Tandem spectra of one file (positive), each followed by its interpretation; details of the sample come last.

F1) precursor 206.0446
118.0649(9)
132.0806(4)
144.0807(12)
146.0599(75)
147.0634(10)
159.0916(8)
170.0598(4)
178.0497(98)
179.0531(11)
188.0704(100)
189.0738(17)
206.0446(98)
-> Likely xanthurenic acid, O=C(O)c1cc(O)c2cccc(O)c2n1 (C10H7NO4, [M+H]+). Class: Quinolines and derivatives. Estimated probability 0.75. RT = 63 s.
Peak assignments: 118.0649 = C8H8N+ (loss of C2O4) | 178.0497 = C9H8NO3+ (loss of CO) | 206.0446 = C10H8NO4+ (precursor)
Ranked candidates for C10H7NO4 [M+H]+: xanthurenic acid, O=C(O)c1cc(O)c2cccc(O)c2n1: 75% | not listed: 25%

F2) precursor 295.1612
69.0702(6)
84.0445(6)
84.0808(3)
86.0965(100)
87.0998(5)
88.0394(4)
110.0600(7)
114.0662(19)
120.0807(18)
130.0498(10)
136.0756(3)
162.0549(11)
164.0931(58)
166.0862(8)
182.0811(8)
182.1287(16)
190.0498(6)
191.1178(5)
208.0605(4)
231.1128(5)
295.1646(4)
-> Small ions: 130.0498 C5H8NO3+, 86.0965 C5H12N+, 84.0445 C4H6NO+, 69.0702 C5H9+. RT = 64 s

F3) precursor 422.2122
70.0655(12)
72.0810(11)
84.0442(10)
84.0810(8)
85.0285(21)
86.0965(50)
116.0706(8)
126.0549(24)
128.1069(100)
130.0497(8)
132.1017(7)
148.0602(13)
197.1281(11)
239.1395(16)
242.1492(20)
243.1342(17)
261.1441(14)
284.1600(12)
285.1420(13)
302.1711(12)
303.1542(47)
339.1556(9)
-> Tentative composition C17H32N3O9+. This ion alone may not settle the call. Estimated probability 0.88. RT = 64 s.
Peak assignments: 70.0655 = C4H8N+ | 72.0810 = C4H10N+ | 84.0442 = C4H6NO+ | 84.0810 = C5H10N+ | 85.0285 = C4H5O2+ | 86.0965 = C5H12N+ | 116.0706 = C5H10NO2+ | 126.0549 = C6H8NO2+ | 128.1069 = C7H14NO+ | 130.0497 = C5H8NO3+ | 132.1017 = C6H14NO2+ | 148.0602 = C5H10NO4+ | 197.1281 = C10H17N2O2+ | 239.1395 = C12H19N2O3+ (loss of C5H13NO6) | 242.1492 = C11H20N3O3+ (loss of C6H12O6) | 243.1342 = C11H19N2O4+ (loss of C6H13NO5) | 261.1441 = C11H21N2O5+ (loss of C6H11NO4) | 284.1600 = C13H22N3O4+ (loss of C4H10O5) | 302.1711 = C13H24N3O5+ (loss of C4H8O4) | 303.1542 = C13H23N2O6+ (loss of C4H9NO3) | 339.1556 = C16H23N2O6+ (loss of CH9NO3)

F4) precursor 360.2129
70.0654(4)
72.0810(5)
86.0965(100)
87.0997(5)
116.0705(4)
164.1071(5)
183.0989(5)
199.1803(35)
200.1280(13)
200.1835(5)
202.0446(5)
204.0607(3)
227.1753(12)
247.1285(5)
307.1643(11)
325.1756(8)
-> [M+H]+ of C16H29N3O6; a weak lead is Leu-Leu-Asp, CC(C)CC(N)C(=O)NC(CC(C)C)C(=O)NC(CC(=O)O)C(=O)O or something close to it. Estimated probability 0.51. RT = 64 s.
Peak assignments: 70.0654 = C4H8N+ | 72.0810 = C4H10N+ | 86.0965 = C5H12N+ | 116.0705 = C5H10NO2+ | 164.1071 = C10H14NO+ (loss of C6H16N2O5) | 199.1803 = C11H23N2O+ (loss of C5H7NO5) | 200.1280 = C10H18NO3+ (loss of C6H12N2O3) | 202.0446 = C6H8N3O5+ (loss of C10H22O) | 227.1753 = C12H23N2O2+ (loss of C4H7NO4) | 247.1285 = C10H19N2O5+ (loss of C6H11NO) | 307.1643 = C16H23N2O4+ (loss of 2 H2O + NH3) | 325.1756 = C16H25N2O5+ (loss of H2O + NH3)
Ranked candidates for C16H29N3O6 [M+H]+: Leu-Leu-Asp, CC(C)CC(N)C(=O)NC(CC(C)C)C(=O)NC(CC(=O)O)C(=O)O: 30% | Leu-Ile-Asp, CCC(C)C(NC(=O)C(N)CC(C)C)C(=O)NC(CC(=O)O)C(=O)O: 7% | Ile-Leu-Asp, CCC(C)C(N)C(=O)NC(CC(C)C)C(=O)NC(CC(=O)O)C(=O)O: 5% | Ile-Ile-Asp, CCC(C)C(N)C(=O)NC(C(=O)NC(CC(=O)O)C(=O)O)C(C)CC: 5% | not listed: 53%

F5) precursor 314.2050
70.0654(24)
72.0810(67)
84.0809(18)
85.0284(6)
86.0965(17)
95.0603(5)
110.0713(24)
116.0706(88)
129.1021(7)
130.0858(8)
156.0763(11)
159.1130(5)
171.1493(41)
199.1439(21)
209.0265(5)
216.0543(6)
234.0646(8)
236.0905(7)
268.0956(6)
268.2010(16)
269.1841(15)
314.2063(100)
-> C15H28N3O4+; most likely C15H27N3O4 as [M+H]+. No structure assigned. Estimated probability 0.76. RT = 67 s.
Peak assignments: 70.0654 = C4H8N+ | 72.0810 = C4H10N+ | 84.0809 = C5H10N+ | 85.0284 = C4H5O2+ | 86.0965 = C5H12N+ | 95.0603 = C5H7N2+ | 110.0713 = C5H8N3+ | 116.0706 = C5H10NO2+ (loss of C10H18N2O2) | 129.1021 = C6H13N2O+ (loss of C9H15NO3) | 130.0858 = C6H12NO2+ (loss of C9H16N2O2) | 156.0763 = C6H10N3O2+ (loss of C9H18O2) | 159.1130 = C7H15N2O2+ (loss of C8H13NO2) | 171.1493 = C9H19N2O+ (loss of C6H9NO3) | 199.1439 = C10H19N2O2+ (loss of C5H9NO2) | 268.2010 = C14H26N3O2+ (loss of CH2O2) | 314.2063 = C15H28N3O4+ (precursor)
Ranked candidates for C15H27N3O4 [M+H]+: Val-Val-Pro, CC(C)C(N)C(=O)NC(C(=O)N1CCCC1C(=O)O)C(C)C: 10% | not listed: 90%

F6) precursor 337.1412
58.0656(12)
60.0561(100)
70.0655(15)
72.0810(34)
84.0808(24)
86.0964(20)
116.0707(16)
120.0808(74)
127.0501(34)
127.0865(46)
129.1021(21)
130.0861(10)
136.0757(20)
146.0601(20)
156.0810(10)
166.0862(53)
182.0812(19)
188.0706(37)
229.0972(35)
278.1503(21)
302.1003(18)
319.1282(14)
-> C16H21N2O6+; most likely C16H20N2O6 as [M+H]+. No structure assigned. A better scan would help confirm this. Estimated probability 0.78. RT = 67 s.
Peak assignments: 58.0656 = C3H8N+ | 70.0655 = C4H8N+ | 72.0810 = C4H10N+ | 84.0808 = C5H10N+ | 86.0964 = C5H12N+ | 116.0707 = C5H10NO2+ | 120.0808 = C8H10N+ | 127.0501 = C5H7N2O2+ | 127.0865 = C6H11N2O+ | 129.1021 = C6H13N2O+ | 130.0861 = C6H12NO2+ | 136.0757 = C8H10NO+ | 146.0601 = C9H8NO+ (loss of C7H13NO5) | 156.0810 = C11H10N+ (loss of C5H11NO6) | 166.0862 = C9H12NO2+ (loss of C7H9NO4) | 182.0812 = C9H12NO3+ (loss of C7H9NO3) | 188.0706 = C11H10NO2+ (loss of C5H11NO4) | 229.0972 = C13H13N2O2+ (loss of C3H8O4) | 319.1282 = C16H19N2O5+ (loss of H2O)

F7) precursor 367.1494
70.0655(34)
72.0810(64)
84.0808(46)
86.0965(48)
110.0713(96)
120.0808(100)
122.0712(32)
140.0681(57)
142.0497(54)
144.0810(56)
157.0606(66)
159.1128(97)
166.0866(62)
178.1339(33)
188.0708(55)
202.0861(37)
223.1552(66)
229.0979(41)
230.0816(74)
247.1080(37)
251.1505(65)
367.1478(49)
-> C17H23N2O7+; most likely C17H22N2O7 as [M+H]+. No structure assigned. A better scan would help confirm this. Estimated probability 0.90. RT = 68 s.
Peak assignments: 70.0655 = C4H8N+ | 72.0810 = C4H10N+ | 84.0808 = C5H10N+ | 86.0965 = C5H12N+ | 120.0808 = C8H10N+ | 142.0497 = C6H8NO3+ | 144.0810 = C10H10N+ | 157.0606 = C6H9N2O3+ | 159.1128 = C7H15N2O2+ | 166.0866 = C9H12NO2+ | 188.0708 = C11H10NO2+ (loss of C6H13NO5) | 202.0861 = C12H12NO2+ (loss of C5H11NO5) | 229.0979 = C13H13N2O2+ (loss of C4H10O5) | 230.0816 = C13H12NO3+ (loss of C4H11NO4) | 247.1080 = C13H15N2O3+ (loss of C4H8O4) | 251.1505 = C14H21NO3+• | 367.1478 = C17H23N2O7+ (precursor)
Ranked candidates for C17H22N2O7 [M+H]+: Tryptophan 2-C-mannoside, NC(Cc1c(C2OC(CO)C(O)C(O)C2O)[nH]c2ccccc12)C(=O)O: 19% | O=C(O)C1Cc2c([nH]c3ccccc23)C(C(O)C(O)C(O)C(O)CO)N1: 7% | 1-beta-D-Glucopyranosyl-L-tryptophan, NC(Cc1cn(C2OC(CO)C(O)C(O)C2O)c2ccccc12)C(=O)O: 3% | not listed: 71%

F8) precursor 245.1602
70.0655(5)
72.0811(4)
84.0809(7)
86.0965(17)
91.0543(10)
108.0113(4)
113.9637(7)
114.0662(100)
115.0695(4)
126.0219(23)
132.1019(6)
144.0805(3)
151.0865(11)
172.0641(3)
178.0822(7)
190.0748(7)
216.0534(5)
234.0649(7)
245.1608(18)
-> C10H21N4O3+; most likely C10H20N4O3 as [M+H]+. No structure assigned. A better scan would help confirm this. Estimated probability 0.80. RT = 68 s.
Peak assignments: 70.0655 = C4H8N+ (loss of C6H13N3O3) | 72.0811 = C4H10N+ (loss of C6H11N3O3) | 84.0809 = C5H10N+ (loss of C5H11N3O3) | 86.0965 = C5H12N+ (loss of C5H9N3O3) | 91.0543 = C7H7+ (loss of C3H14N4O3) | 114.0662 = C4H8N3O+ (loss of C6H13NO2) | 132.1019 = C6H14NO2+ (loss of C4H7N3O) | 151.0865 = C8H11N2O+ (loss of C2H10N2O2) | 245.1608 = C10H21N4O3+ (precursor)

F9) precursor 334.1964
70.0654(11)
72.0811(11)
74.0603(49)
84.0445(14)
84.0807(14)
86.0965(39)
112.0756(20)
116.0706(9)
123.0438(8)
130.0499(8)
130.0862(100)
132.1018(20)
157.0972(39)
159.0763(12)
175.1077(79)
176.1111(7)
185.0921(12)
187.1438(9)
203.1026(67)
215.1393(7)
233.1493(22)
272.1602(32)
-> [M+H]+ of C14H27N3O6; a weak lead is Thr-Thr-Leu, CC(C)CC(NC(=O)C(NC(=O)C(N)C(C)O)C(C)O)C(=O)O or something close to it. Estimated probability 0.51. RT = 69 s.
Peak assignments: 70.0654 = C4H8N+ | 72.0811 = C4H10N+ | 74.0603 = C3H8NO+ | 84.0445 = C4H6NO+ | 84.0807 = C5H10N+ | 86.0965 = C5H12N+ | 112.0756 = C6H10NO+ | 116.0706 = C5H10NO2+ | 123.0438 = C7H7O2+ | 130.0499 = C5H8NO3+ | 130.0862 = C6H12NO2+ | 132.1018 = C6H14NO2+ | 157.0972 = C7H13N2O2+ (loss of C7H15NO4) | 159.0763 = C6H11N2O3+ (loss of C8H17NO3) | 175.1077 = C7H15N2O3+ (loss of C7H13NO3) | 185.0921 = C8H13N2O3+ (loss of C6H15NO3) | 187.1438 = C9H19N2O2+ (loss of C5H9NO4) | 203.1026 = C8H15N2O4+ (loss of C6H13NO2) | 215.1393 = C10H19N2O3+ (loss of C4H9NO3) | 233.1493 = C10H21N2O4+ (loss of C4H7NO2) | 272.1602 = C12H22N3O4+ (loss of C2H6O2)
Ranked candidates for C14H27N3O6 [M+H]+: Thr-Thr-Leu, CC(C)CC(NC(=O)C(NC(=O)C(N)C(C)O)C(C)O)C(=O)O: 15% | Thr-Thr-Ile, CCC(C)C(NC(=O)C(NC(=O)C(N)C(C)O)C(C)O)C(=O)O: 11% | not listed: 74%

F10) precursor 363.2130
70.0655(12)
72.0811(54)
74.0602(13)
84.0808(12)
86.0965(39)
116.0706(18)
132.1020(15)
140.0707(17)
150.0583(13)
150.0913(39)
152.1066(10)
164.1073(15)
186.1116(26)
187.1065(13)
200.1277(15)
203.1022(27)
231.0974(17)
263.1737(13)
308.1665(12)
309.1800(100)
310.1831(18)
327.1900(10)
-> C16H31N2O7+; most likely C16H30N2O7 as [M+H]+. No structure assigned. Estimated probability 0.87. RT = 70 s.
Peak assignments: 70.0655 = C4H8N+ | 72.0811 = C4H10N+ | 74.0602 = C3H8NO+ | 84.0808 = C5H10N+ | 86.0965 = C5H12N+ | 116.0706 = C5H10NO2+ | 132.1020 = C6H14NO2+ | 140.0707 = C7H10NO2+ | 150.0913 = C9H12NO+ | 152.1066 = C9H14NO+ | 164.1073 = C10H14NO+ (loss of C6H17NO6) | 186.1116 = C9H16NO3+ (loss of C7H15NO4) | 200.1277 = C10H18NO3+ (loss of C6H13NO4) | 203.1022 = C8H15N2O4+ (loss of C8H16O3) | 231.0974 = C9H15N2O5+ (loss of C7H16O2) | 309.1800 = C16H25N2O4+ (loss of 3 H2O) | 327.1900 = C16H27N2O5+ (loss of 2 H2O)

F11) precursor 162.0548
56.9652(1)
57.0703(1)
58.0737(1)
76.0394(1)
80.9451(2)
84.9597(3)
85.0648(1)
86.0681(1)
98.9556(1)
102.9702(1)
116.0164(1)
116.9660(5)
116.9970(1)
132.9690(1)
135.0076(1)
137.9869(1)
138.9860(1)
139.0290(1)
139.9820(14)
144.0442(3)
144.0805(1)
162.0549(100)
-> Likely magnesium adduct ion: MgC3H12N3OS+. Estimated probability 0.56. RT = 70 s

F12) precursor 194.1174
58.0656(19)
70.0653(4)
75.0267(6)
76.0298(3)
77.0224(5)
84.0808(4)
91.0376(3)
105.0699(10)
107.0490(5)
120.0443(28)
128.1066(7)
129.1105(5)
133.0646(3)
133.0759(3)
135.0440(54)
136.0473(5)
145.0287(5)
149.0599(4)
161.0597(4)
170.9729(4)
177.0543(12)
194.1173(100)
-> C11H16NO2+; most likely C11H15NO2 as [M+H]+. No structure assigned. Estimated probability 0.81. RT = 70 s.
Peak assignments: 58.0656 = C3H8N+ (loss of C8H8O2) | 70.0653 = C4H8N+ (loss of C7H8O2) | 84.0808 = C5H10N+ (loss of C6H6O2) | 105.0699 = C8H9+ (loss of C3H7NO2) | 107.0490 = C7H7O+ (loss of C4H9NO) | 120.0443 = C7H6NO+ (loss of C4H10O) | 128.1066 = C7H14NO+ (loss of C4H2O) | 133.0646 = C9H9O+ (loss of C2H7NO) | 135.0440 = C8H7O2+ (loss of C3H9N) | 149.0599 = C9H9O2+ (loss of C2H7N) | 194.1173 = C11H16NO2+ (precursor)

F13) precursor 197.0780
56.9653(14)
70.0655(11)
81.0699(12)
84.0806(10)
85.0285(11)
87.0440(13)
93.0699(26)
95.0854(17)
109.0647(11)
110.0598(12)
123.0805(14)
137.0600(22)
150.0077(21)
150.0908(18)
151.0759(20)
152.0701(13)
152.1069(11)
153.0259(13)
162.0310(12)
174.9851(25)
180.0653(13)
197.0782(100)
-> Small ions: 95.0854 C7H11+, 87.0440 C4H7O2+, 85.0285 C4H5O2+, 81.0699 C6H9+. RT = 71 s

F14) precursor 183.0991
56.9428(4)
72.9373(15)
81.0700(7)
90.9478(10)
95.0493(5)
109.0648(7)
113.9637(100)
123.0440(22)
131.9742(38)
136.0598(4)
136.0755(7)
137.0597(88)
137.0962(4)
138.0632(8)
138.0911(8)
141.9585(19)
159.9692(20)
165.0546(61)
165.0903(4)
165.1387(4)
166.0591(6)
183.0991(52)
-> Tentative composition C6H11N6O+. Much of the strong signal is not assigned to this ion. RT = 72 s

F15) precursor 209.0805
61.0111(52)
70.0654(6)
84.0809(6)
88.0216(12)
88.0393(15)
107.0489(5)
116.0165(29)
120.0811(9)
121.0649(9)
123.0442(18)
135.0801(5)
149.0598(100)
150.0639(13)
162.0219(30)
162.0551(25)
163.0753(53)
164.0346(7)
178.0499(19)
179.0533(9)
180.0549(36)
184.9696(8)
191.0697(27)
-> C11H13O4+; most likely C11H12O4 as [M+H]+. No structure assigned. RT = 72 s

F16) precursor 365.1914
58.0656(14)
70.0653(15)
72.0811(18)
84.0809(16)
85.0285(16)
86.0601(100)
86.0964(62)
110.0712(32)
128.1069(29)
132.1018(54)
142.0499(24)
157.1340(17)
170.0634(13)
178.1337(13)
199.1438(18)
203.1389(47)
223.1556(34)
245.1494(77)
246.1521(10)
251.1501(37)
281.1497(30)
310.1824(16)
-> Tentative composition C15H29N2O8+. The call may need more than this one scan. Estimated probability 0.57. RT = 72 s.
Peak assignments: 58.0656 = C3H8N+ | 70.0653 = C4H8N+ | 72.0811 = C4H10N+ | 84.0809 = C5H10N+ | 85.0285 = C4H5O2+ | 86.0601 = C4H8NO+ | 86.0964 = C5H12N+ | 128.1069 = C7H14NO+ | 132.1018 = C6H14NO2+ | 142.0499 = C6H8NO3+ | 157.1340 = C8H17N2O+ | 199.1438 = C10H19N2O2+ (loss of C5H10O6) | 203.1389 = C9H19N2O3+ (loss of C6H10O5) | 223.1556 = C13H21NO2+• | 245.1494 = C11H21N2O4+ (loss of C4H8O4) | 251.1501 = C11H23O6+ (loss of C4H6N2O2) | 281.1497 = C14H21N2O4+ (loss of CH8O4)

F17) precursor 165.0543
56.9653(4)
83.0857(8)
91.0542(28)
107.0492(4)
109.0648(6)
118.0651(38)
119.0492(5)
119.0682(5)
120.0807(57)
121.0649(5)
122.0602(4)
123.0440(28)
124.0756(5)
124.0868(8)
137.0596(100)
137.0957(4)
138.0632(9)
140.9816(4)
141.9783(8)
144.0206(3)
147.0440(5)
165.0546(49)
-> Losses from the precursor: CO to 137.0596, C2H2O to 123.0440, C2H2O3 to 91.0542. Small ions: 91.0542 C7H7+. RT = 73 s

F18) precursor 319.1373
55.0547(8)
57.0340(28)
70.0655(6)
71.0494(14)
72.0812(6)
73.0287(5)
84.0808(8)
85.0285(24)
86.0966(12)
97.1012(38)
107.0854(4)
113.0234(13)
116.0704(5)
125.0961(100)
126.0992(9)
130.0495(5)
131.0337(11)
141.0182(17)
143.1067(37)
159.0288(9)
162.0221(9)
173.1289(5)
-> Losses from the precursor: C6H8O6 to 143.1067. Small ions: 130.0495 C5H8NO3+, 113.0234 C5H5O3+, 97.1012 C7H13+, 86.0966 C5H12N+, 85.0285 C4H5O2+, 84.0808 C5H10N+, 73.0287 C3H5O2+, 72.0812 C4H10N+, 71.0494 C4H7O+, 70.0655 C4H8N+, 57.0340 C3H5O+, 55.0547 C4H7+. RT = 73 s

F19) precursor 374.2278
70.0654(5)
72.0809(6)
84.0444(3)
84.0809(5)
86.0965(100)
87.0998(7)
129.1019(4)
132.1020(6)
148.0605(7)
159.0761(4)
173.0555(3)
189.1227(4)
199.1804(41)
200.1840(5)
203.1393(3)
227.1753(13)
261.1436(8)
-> [M+H]+ of C17H31N3O6; a weak lead is Ile-Ile-Glu, CCC(C)C(N)C(=O)NC(C(=O)NC(CCC(=O)O)C(=O)O)C(C)CC or something close to it. Estimated probability 0.51. RT = 73 s.
Peak assignments: 70.0654 = C4H8N+ | 72.0809 = C4H10N+ | 84.0809 = C5H10N+ | 86.0965 = C5H12N+ | 129.1019 = C6H13N2O+ | 132.1020 = C6H14NO2+ | 148.0605 = C5H10NO4+ | 189.1227 = C8H17N2O3+ (loss of C9H15NO3) | 199.1804 = C11H23N2O+ (loss of C6H9NO5) | 227.1753 = C12H23N2O2+ (loss of C5H9NO4) | 261.1436 = C11H21N2O5+ (loss of C6H11NO)
Ranked candidates for C17H31N3O6 [M+H]+: Ile-Ile-Glu, CCC(C)C(N)C(=O)NC(C(=O)NC(CCC(=O)O)C(=O)O)C(C)CC: 16% | Leu-Leu-Glu, CC(C)CC(N)C(=O)NC(CC(C)C)C(=O)NC(CCC(=O)O)C(=O)O: 10% | Ile-Leu-Glu, CCC(C)C(N)C(=O)NC(CC(C)C)C(=O)NC(CCC(=O)O)C(=O)O: 7% | Leu-Ile-Glu, CCC(C)C(NC(=O)C(N)CC(C)C)C(=O)NC(CCC(=O)O)C(=O)O: 5% | not listed: 62%

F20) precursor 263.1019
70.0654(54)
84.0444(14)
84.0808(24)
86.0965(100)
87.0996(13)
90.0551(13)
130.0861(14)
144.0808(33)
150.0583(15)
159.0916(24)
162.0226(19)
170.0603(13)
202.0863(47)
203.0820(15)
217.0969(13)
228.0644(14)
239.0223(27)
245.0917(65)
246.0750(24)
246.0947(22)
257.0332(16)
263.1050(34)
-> C13H15N2O4+; most likely C13H14N2O4 as [M+H]+. No structure assigned. A better scan would help confirm this. Estimated probability 0.87. RT = 74 s.
Peak assignments: 70.0654 = C4H8N+ (loss of C9H7NO4) | 84.0444 = C4H6NO+ (loss of C9H9NO3) | 84.0808 = C5H10N+ (loss of C8H5NO4) | 90.0551 = C3H8NO2+ (loss of C10H7NO2) | 144.0808 = C10H10N+ (loss of C3H5NO4) | 159.0916 = C10H11N2+ (loss of C3H4O4) | 170.0603 = C11H8NO+ (loss of C2H7NO3) | 202.0863 = C12H12NO2+ (loss of CH3NO2) | 203.0820 = C11H11N2O2+ (loss of C2H4O2) | 217.0969 = C12H13N2O2+ (loss of CH2O2) | 228.0644 = C13H10NO3+ (loss of H2O + NH3) | 245.0917 = C13H13N2O3+ (loss of H2O) | 246.0750 = C13H12NO4+ (loss of NH3) | 263.1050 = C13H15N2O4+ (precursor)

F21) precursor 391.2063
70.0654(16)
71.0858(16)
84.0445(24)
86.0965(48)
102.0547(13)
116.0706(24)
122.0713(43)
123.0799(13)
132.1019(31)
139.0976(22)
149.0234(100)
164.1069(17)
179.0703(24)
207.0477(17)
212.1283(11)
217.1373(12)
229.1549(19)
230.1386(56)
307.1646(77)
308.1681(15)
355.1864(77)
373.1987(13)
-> C17H31N2O8+; most likely C17H30N2O8 as [M+H]+. No structure assigned. A better scan would help confirm this. Estimated probability 0.80. RT = 75 s.
Peak assignments: 70.0654 = C4H8N+ | 71.0858 = C5H11+ | 84.0445 = C4H6NO+ | 86.0965 = C5H12N+ | 102.0547 = C4H8NO2+ | 116.0706 = C5H10NO2+ | 123.0799 = C8H11O+ | 132.1019 = C6H14NO2+ | 149.0234 = C8H5O3+ | 164.1069 = C10H14NO+ | 179.0703 = C10H11O3+ | 212.1283 = C11H18NO3+ (loss of C6H13NO5) | 229.1549 = C11H21N2O3+ (loss of C6H10O5) | 230.1386 = C11H20NO4+ (loss of C6H11NO4) | 307.1646 = C16H23N2O4+ (loss of CH8O4) | 355.1864 = C17H27N2O6+ (loss of 2 H2O) | 373.1987 = C17H29N2O7+ (loss of H2O)
Ranked candidates for C17H30N2O8 [M+H]+: CC(C)CC(NCC(=O)C(O)C(O)C(O)CO)C(=O)N1CCCC1C(=O)O (in silico): 12% | not listed: 88%

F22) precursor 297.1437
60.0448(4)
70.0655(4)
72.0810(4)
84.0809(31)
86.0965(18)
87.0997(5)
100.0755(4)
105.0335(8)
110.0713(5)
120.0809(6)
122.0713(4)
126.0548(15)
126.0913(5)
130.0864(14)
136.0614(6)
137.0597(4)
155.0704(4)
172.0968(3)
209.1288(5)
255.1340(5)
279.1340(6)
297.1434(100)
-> C14H21N2O5+; most likely C14H20N2O5 as [M+H]+. No structure assigned. A better scan would help confirm this. Estimated probability 0.71. RT = 75 s.
Peak assignments: 60.0448 = C2H6NO+ | 70.0655 = C4H8N+ | 72.0810 = C4H10N+ | 84.0809 = C5H10N+ | 86.0965 = C5H12N+ | 100.0755 = C5H10NO+ (loss of C9H11NO4) | 105.0335 = C7H5O+ (loss of C7H16N2O4) | 120.0809 = C8H10N+ (loss of C6H11NO5) | 126.0548 = C6H8NO2+ (loss of C8H13NO3) | 126.0913 = C7H12NO+ (loss of C7H9NO4) | 130.0864 = C6H12NO2+ (loss of C8H9NO3) | 136.0614 = C4H10NO4+ (loss of C10H11NO) | 137.0597 = C8H9O2+ (loss of C6H12N2O3) | 155.0704 = C8H11O3+ (loss of C6H10N2O2) | 172.0968 = C8H14NO3+ (loss of C6H7NO2) | 209.1288 = C11H17N2O2+ (loss of C3H4O3) | 255.1340 = C12H19N2O4+ (loss of C2H2O) | 279.1340 = C14H19N2O4+ (loss of H2O) | 297.1434 = C14H21N2O5+ (precursor)

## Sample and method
Source: Mus musculus
Instrument: Q Exactive
Preparation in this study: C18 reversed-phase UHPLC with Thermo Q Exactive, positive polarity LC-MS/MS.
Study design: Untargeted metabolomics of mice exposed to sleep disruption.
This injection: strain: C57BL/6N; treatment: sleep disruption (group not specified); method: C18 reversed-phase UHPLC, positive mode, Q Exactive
Data set: ONR MouseStudy
